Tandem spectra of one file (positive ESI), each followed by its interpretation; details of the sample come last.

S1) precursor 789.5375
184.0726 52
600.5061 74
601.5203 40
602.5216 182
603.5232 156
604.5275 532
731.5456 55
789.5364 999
Likely the lipid PS 35:3 (C41H74NO10P, [M+NH4]+). (p = 0.81). Eluted at 5.5 min.
Peaks: 184.0726 C5H15NO4P+; 604.5275 C38H70NO4+; 789.5364 C41H78N2O10P+ (precursor)

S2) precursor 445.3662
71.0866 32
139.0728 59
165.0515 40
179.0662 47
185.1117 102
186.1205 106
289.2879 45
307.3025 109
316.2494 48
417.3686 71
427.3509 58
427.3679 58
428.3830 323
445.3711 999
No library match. No formula scored well. Losses from the precursor: CO to 417.3686. Eluted at 5.6 min.

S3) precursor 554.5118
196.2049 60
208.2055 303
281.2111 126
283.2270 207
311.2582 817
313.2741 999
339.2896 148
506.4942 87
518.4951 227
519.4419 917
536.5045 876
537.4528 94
Best ion formula, uncertain: C34H68NO4+. (p = 0.81). Eluted at 6.6 min.
Peaks: 196.2049 C13H26N+; 208.2055 C14H26N+; 281.2111 C17H29O3+; 283.2270 C17H31O3+; 311.2582 C19H35O3+; 313.2741 C19H37O3+; 339.2896 C21H39O3+; 506.4942 C33H64NO2+; 518.4951 C34H64NO2+; 536.5045 C34H66NO3+

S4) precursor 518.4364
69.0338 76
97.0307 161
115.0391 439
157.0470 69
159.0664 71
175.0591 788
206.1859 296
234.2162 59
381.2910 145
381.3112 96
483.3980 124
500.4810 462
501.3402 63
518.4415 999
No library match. No formula scored well. Losses from the precursor: H2O + NH3 to 483.3980. Small ions: 115.0391 C5H7O3+, 69.0338 C4H5O+. Eluted at 5.9 min.

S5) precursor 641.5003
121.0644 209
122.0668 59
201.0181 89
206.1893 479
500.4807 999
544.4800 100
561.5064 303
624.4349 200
Tentatively the lipid PE-Cer 34:2;O2 (C36H71N2O6P, [M+H-H2O]+). This ion alone may not settle the call. (p = 0.55). Eluted at 5.9 min.
Peaks: 121.0644 C8H9O+; 206.1893 C14H24N+; 500.4807 C34H62NO+

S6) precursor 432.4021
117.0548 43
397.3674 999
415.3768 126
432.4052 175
Tentatively the lipid MG 22:0 (C25H50O4, [M+NH4]+). (p = 0.63). Eluted at 5.8 min.
Peaks: 117.0548 C5H9O3+; 397.3674 C25H49O3+; 415.3768 C25H51O4+; 432.4052 C25H54NO4+ (precursor)

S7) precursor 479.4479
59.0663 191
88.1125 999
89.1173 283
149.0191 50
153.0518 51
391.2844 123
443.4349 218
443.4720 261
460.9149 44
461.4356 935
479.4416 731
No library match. No formula scored well. Losses from the precursor: H2O to 461.4356, HCl to 443.4720. Small ions: 88.1125 C5H14N+. Eluted at 5.5 min.

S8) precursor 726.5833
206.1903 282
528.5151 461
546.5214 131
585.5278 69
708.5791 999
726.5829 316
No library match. Candidate ion formulas, none certain: C42H80NO8+ (100% of fragment height). Losses from the precursor: C6H12O6 to 546.5214. Eluted at 6.7 min.

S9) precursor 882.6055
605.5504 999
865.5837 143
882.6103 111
Likely formula C45H85O13P ([M+NH4]+, ion C45H89NO13P+). (p = 1.00). Eluted at 6.3 min.
Peaks: 605.5504 C39H73O4+; 865.5837 C45H86O13P+; 882.6103 C45H89NO13P+ (precursor)

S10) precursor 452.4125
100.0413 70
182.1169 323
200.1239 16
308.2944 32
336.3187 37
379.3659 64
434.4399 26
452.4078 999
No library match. Candidate ion formulas, none certain: C28H54NO3+ (35% of fragment height). Eluted at 5.6 min.

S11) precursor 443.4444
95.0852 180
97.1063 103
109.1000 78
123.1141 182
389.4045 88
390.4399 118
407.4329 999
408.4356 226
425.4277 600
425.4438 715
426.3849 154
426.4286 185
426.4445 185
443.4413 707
Best ion formula, uncertain: C28H59O3+. This scan alone may not settle the call. Eluted at 6.7 min.

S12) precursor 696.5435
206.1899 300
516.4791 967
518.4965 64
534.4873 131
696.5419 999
Ion formula C38H75NNaO8+; adduct and structure open. This ion alone may not settle the call. Eluted at 5.8 min.

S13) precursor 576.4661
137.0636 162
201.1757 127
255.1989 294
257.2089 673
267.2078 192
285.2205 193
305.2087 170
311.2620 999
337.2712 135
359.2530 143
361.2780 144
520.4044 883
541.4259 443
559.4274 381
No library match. No formula scored well. Losses from the precursor: H2O + NH3 to 541.4259, C4H8 to 520.4044. Eluted at 5.9 min.

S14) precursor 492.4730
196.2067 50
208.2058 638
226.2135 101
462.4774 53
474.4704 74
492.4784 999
Likely the lipid Cer 32:1;O2 (C32H63NO3, [M+H-H2O]+). (p = 0.74). Eluted at 6.3 min.
Peaks: 196.2067 C13H26N+; 208.2058 C14H26N+; 492.4784 C32H62NO2+ (precursor)

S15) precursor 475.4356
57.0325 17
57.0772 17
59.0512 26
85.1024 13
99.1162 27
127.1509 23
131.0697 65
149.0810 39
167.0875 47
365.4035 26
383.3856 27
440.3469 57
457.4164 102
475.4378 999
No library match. No formula scored well. Small ions: 99.1162 C7H15+, 57.0325 C3H5O+. Eluted at 5.8 min.

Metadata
Species: Aedes albopictus
Material: eggs
Method: QTOF positive mode
Treatment: long day photoperiod (16h light:8h dark), non-diapause
Time: 11 days post-oviposition
Dataset: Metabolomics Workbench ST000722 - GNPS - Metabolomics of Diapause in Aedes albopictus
Keywords: Metabolomics Workbench, ST000722, MS analysis
Accession: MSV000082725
